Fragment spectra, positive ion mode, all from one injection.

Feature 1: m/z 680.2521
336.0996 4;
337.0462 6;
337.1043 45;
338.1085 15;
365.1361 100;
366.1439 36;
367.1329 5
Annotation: Candidate ion formulas, none certain: C32H42NO15+ (score 0.28, explains 82%). tR 1.8 min.

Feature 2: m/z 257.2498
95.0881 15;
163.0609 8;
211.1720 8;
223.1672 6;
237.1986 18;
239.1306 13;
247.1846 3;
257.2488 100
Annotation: Ion formula probably C16H33O2+. This scan alone may not settle the call. tR 5.1 min.

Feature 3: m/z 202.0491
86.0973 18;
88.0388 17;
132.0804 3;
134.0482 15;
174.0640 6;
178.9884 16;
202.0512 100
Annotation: By mass alone: 88.0388 C3H6NO2+. tR 6.1 min.

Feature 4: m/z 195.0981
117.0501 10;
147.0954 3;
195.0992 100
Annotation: Ion formula probably C9H16NaO3+. This ion alone may not settle the call. tR 6.4 min.

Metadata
Acquired on: maXis
Study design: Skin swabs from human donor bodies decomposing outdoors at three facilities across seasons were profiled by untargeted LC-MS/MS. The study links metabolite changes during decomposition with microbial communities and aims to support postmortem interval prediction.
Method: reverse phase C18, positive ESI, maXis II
Run type: blank
Project: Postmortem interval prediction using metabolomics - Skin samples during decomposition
